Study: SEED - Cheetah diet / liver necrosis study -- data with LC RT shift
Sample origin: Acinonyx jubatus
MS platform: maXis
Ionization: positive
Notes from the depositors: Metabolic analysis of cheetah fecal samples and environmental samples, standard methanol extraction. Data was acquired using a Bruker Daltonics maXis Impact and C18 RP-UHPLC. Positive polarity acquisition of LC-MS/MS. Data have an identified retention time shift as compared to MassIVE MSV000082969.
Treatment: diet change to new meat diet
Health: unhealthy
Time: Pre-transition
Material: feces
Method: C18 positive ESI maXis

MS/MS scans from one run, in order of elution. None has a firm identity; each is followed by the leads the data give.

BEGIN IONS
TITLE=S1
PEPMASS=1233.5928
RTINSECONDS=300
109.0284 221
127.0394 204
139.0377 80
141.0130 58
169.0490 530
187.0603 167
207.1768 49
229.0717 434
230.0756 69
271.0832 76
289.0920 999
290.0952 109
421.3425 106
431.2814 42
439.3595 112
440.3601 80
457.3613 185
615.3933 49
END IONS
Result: By mass alone: 127.0394 C6H7O3+, 109.0284 C6H5O2+.

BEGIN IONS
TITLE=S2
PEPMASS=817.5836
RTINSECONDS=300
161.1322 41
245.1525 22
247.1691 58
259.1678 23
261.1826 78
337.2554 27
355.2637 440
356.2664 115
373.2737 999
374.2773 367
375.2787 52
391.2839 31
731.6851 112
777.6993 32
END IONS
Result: Ion formula C48H81O10+; adduct and structure open. This scan alone may not settle the call.

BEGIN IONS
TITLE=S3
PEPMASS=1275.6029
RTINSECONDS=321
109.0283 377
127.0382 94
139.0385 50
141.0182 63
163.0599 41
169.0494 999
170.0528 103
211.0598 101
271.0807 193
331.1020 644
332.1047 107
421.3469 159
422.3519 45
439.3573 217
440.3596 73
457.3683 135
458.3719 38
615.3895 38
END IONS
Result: Fragment formulas: 331.1020 C14H19O9+, 169.0494 C8H9O4+, 109.0283 C6H5O2+. Likely Soyasaponin Af, CC(=O)OCC1OC(OC2C(O)COC(OC3C(O)C(C)(C)CC4C5=CCC6C7(C)CCC(OC8OC(C(=O)O)C(O)C(O)C8OC8OC(CO)C(O)C(O)C8O)C(C)(CO)C7CCC6(C)C5(C)CCC43C)C2O)C(OC(C)=O)C(OC(C)=O)C1OC(C)=O or a close isomer (C61H94O28, [M+H]+). Likely class: Organooxygen compounds.
Ranked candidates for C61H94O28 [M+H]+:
  Soyasaponin Af, CC(=O)OCC1OC(OC2C(O)COC(OC3C(O)C(C)(C)CC4C5=CCC6C7(C)CCC(OC8OC(C(=O)O)C(O)C(O)C8OC8OC(CO)C(O)C(O)C8O)C(C)(CO)C7CCC6(C)C5(C)CCC43C)C2O)C(OC(C)=O)C(OC(C)=O)C1OC(C)=O 0.78
  other 0.22

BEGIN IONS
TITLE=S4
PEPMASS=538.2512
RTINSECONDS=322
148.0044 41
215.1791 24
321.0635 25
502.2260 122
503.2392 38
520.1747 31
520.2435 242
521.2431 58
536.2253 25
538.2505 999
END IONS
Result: Tentative composition C30H34F2N3O4+. This scan alone may not settle the call.

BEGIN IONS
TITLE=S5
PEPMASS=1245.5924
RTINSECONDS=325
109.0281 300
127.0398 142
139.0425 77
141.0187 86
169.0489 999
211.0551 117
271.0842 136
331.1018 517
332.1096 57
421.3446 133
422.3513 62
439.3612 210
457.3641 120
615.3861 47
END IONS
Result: Fragments: 331.1018 C14H19O9+, 169.0489 C8H9O4+, 109.0281 C6H5O2+. [M+H]+ of C60H92O27; a weak lead is Soyasaponin Ah, CC(=O)OCC1OC(OC2C(O)COC(OC3C(O)C(C)(C)CC4C5=CCC6C7(C)CCC(OC8OC(C(=O)O)C(O)C(O)C8OC8OCC(O)C(O)C8O)C(C)(CO)C7CCC6(C)C5(C)CCC43C)C2O)C(OC(C)=O)C(OC(C)=O)C1OC(C)=O or something close to it. Likely class: Prenol lipids.
Ranked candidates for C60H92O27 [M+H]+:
  Soyasaponin Ah, CC(=O)OCC1OC(OC2C(O)COC(OC3C(O)C(C)(C)CC4C5=CCC6C7(C)CCC(OC8OC(C(=O)O)C(O)C(O)C8OC8OCC(O)C(O)C8O)C(C)(CO)C7CCC6(C)C5(C)CCC43C)C2O)C(OC(C)=O)C(OC(C)=O)C1OC(C)=O 0.69
  other 0.31

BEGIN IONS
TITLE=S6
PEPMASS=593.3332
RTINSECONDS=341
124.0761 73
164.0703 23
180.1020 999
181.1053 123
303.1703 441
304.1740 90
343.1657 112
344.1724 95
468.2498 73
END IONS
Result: Tentatively Urobilinogen, CCC1=C(C)C(Cc2[nH]c(Cc3[nH]c(CC4NC(=O)C(C)=C4CC)c(C)c3CCC(=O)O)c(CCC(=O)O)c2C)NC1=O (C33H44N4O6, [M+H]+). Likely class: Tetrapyrroles and derivatives.
Ranked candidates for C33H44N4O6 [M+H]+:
  Urobilinogen, CCC1=C(C)C(Cc2[nH]c(Cc3[nH]c(CC4NC(=O)C(C)=C4CC)c(C)c3CCC(=O)O)c(CCC(=O)O)c2C)NC1=O 0.65
  CCC1=C(C)C(Cc2[nH]c(Cc3[nH]c(CC4NC(=O)C(CC)=C4C)c(C)c3CCC(=O)O)c(CCC(=O)O)c2C)NC1=O 0.06
  other 0.29

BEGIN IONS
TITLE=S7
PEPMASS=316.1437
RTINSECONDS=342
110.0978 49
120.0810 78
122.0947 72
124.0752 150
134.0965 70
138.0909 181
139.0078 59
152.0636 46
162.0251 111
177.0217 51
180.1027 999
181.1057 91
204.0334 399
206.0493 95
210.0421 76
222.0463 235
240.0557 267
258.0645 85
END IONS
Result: Likely calcium adduct ion: CaC13H26NO5+.

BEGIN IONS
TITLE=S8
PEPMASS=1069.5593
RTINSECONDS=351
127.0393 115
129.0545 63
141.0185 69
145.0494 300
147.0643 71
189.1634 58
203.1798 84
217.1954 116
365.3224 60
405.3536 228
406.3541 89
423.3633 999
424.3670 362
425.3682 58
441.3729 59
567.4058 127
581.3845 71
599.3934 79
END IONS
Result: Fragments: 423.3633 C30H47O+, 145.0494 C6H9O4+. Likely Soyasaponin bg, CC1=C(O)C(=O)CC(OC2CC(C)(C)CC3C4=CCC5C6(C)CCC(OC7OC(C(=O)O)C(O)C(O)C7OC7OC(CO)C(O)C(O)C7OC7OC(C)C(O)C(O)C7O)C(C)(CO)C6CCC5(C)C4(C)CCC23C)O1 or a close isomer (C54H84O21, [M+H]+).
Ranked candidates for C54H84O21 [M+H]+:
  Soyasaponin bg, CC1=C(O)C(=O)CC(OC2CC(C)(C)CC3C4=CCC5C6(C)CCC(OC7OC(C(=O)O)C(O)C(O)C7OC7OC(CO)C(O)C(O)C7OC7OC(C)C(O)C(O)C7O)C(C)(CO)C6CCC5(C)C4(C)CCC23C)O1 0.72
  other 0.28

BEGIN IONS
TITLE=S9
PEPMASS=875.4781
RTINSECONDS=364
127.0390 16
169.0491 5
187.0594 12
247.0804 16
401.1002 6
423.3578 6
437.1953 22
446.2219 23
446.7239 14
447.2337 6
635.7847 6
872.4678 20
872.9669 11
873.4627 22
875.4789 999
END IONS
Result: C45H72NaO15+; most likely C45H72O15 as [M+Na]+. No structure assigned. Likely class: Prenol lipids. This ion alone may not settle the call.

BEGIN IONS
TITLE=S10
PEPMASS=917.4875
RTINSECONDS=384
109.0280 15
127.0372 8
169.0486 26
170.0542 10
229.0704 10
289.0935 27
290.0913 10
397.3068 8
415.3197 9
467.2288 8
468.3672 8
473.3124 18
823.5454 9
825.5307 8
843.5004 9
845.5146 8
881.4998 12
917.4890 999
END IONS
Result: Tentative composition C47H74NaO16+. This scan alone may not settle the call.

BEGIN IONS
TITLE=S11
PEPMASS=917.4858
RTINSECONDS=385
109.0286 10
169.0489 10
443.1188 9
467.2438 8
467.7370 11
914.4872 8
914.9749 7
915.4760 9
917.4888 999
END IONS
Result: Tentative composition C47H74NaO16+. This scan alone may not settle the call.

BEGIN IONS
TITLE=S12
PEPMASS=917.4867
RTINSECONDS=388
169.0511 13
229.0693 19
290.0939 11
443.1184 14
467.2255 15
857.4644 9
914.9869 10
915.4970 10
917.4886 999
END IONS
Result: Precursor loses C2H4O2 to 857.4644. Tentative composition C47H74NaO16+.

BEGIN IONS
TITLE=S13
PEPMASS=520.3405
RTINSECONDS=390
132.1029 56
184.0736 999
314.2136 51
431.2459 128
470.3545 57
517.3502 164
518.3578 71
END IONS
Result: Probably LPC 18:2, C26H50NO7P, as [M+H]+.

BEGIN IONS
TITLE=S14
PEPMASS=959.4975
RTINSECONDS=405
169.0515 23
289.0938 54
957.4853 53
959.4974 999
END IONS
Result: Ion formula C49H76NaO17+; adduct and structure open. This ion alone may not settle the call.

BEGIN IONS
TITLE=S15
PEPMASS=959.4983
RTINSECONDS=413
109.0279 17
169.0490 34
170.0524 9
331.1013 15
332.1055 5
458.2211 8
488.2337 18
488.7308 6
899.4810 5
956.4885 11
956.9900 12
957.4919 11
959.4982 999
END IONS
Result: C49H76NaO17+; most likely C49H76O17 as [M+Na]+. No structure assigned. Likely class: Prenol lipids. This ion alone may not settle the call.

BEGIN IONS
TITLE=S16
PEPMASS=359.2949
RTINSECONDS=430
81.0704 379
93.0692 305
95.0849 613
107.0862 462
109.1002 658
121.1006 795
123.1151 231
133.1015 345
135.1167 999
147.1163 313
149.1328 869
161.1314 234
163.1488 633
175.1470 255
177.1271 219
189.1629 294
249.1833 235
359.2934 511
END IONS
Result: Peaks explained: 149.1328 C11H17+, 135.1167 C10H15+, 121.1006 C9H13+, 109.1002 C8H13+. Tentatively Lithocholic acid, CC(CCC(=O)O)C1CCC2C3CCC4CC(O)CCC4(C)C3CCC12C (C24H40O3, [M+H-H2O]+). Likely class: Steroids and steroid derivatives.
Ranked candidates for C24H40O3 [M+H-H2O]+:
  Lithocholic acid, CC(CCC(=O)O)C1CCC2C3CCC4CC(O)CCC4(C)C3CCC12C 0.60
  CC(CCC(=O)O)C1CCC2C3CCC4CCCC(O)C4(C)C3CCC12C 0.04
  7alpha-Hydroxy-5beta-cholan-24-oic Acid, CC(CCC(=O)O)C1CCC2C3C(O)CC4CCCCC4(C)C3CCC12C 0.03
  other 0.33

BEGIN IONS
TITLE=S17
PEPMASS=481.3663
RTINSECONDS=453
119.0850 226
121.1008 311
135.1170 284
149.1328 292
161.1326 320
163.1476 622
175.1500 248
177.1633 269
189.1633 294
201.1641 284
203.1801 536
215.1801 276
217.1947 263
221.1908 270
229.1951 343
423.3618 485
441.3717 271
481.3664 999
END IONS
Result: Assigned ions: 423.3618 C30H47O+, 229.1951 C17H25+, 203.1801 C15H23+, 163.1476 C12H19+. C30H50NaO3+; most likely C30H50O3 as [M+Na]+. No structure assigned.

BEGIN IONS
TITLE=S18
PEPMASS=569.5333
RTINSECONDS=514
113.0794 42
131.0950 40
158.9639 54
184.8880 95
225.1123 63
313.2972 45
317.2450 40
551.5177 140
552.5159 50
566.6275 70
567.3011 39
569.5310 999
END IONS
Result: Likely inorganic or metal-containing ion.

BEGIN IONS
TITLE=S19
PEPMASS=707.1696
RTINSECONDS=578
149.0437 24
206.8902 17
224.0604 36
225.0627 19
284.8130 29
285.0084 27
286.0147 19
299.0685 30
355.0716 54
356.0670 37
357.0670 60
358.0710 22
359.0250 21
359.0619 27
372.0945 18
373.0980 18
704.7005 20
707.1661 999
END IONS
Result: Likely siloxane background ion. This scan alone may not settle the call.

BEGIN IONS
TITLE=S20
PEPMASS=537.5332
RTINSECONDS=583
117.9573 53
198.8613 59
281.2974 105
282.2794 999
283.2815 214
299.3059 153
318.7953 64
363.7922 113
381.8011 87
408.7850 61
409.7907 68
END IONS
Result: Fragment formulas: 299.3059 C18H39N2O+, 282.2794 C18H36NO+. [M+H]+ of C34H68N2O2; a weak lead is N-[2-(hexadecanoylamino)ethyl]hexadecanamide, CCCCCCCCCCCCCCCC(=O)NCCNC(=O)CCCCCCCCCCCCCCC or something close to it. Likely class: Fatty Acyls.
Ranked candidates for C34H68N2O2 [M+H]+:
  N-[2-(hexadecanoylamino)ethyl]hexadecanamide, CCCCCCCCCCCCCCCC(=O)NCCNC(=O)CCCCCCCCCCCCCCC 0.64
  other 0.36

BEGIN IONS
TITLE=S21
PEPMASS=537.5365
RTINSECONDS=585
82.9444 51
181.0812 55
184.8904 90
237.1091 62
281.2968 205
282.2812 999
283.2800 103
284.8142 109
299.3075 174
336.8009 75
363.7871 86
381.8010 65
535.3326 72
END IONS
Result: Tentative composition C34H69N2O2+.

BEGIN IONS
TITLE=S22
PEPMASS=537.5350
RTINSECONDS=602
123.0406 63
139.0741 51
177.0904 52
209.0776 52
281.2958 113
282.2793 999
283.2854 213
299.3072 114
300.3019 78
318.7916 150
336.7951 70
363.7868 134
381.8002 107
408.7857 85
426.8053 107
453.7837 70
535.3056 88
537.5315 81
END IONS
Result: [M+H]+ of C34H68N2O2; a weak lead is N-[2-(hexadecanoylamino)ethyl]hexadecanamide, CCCCCCCCCCCCCCCC(=O)NCCNC(=O)CCCCCCCCCCCCCCC or something close to it.
Ranked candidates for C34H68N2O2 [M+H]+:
  N-[2-(hexadecanoylamino)ethyl]hexadecanamide, CCCCCCCCCCCCCCCC(=O)NCCNC(=O)CCCCCCCCCCCCCCC 0.63
  other 0.37

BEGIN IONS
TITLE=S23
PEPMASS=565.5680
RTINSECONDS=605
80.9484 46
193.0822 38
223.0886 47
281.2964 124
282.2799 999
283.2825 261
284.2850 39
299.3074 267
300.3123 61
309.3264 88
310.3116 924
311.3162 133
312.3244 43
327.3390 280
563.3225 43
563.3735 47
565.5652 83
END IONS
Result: Tentative composition C36H73N2O2+. The call may need more than this one scan.

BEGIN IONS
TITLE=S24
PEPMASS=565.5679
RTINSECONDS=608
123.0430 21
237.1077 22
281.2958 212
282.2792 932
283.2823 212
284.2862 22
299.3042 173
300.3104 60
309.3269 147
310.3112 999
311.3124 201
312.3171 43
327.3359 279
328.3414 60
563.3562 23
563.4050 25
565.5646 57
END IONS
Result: Fragment formulas: 327.3359 C20H43N2O+, 310.3112 C20H40NO+, 309.3269 C20H41N2+, 282.2792 C18H36NO+, 281.2958 C18H37N2+. Likely N-[2-(hexadecanoylamino)ethyl]octadecanamide, CCCCCCCCCCCCCCCCCC(=O)NCCNC(=O)CCCCCCCCCCCCCCC or a close isomer (C36H72N2O2, [M+H]+). Likely class: Fatty Acyls.
Ranked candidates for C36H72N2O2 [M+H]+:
  N-[2-(hexadecanoylamino)ethyl]octadecanamide, CCCCCCCCCCCCCCCCCC(=O)NCCNC(=O)CCCCCCCCCCCCCCC 0.73
  other 0.27

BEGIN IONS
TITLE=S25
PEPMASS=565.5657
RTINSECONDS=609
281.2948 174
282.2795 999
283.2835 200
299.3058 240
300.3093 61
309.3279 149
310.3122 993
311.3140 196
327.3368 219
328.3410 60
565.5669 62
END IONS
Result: Tentative composition C36H73N2O2+. The call may need more than this one scan.
Ranked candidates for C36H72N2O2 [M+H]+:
  N-[2-(hexadecanoylamino)ethyl]octadecanamide, CCCCCCCCCCCCCCCCCC(=O)NCCNC(=O)CCCCCCCCCCCCCCC 0.11
  CCCCCCCCCCCCCCCC(=O)NCCN(CC)C(=O)CCCCCCCCCCCCCCC (in silico) 0.05
  other 0.84
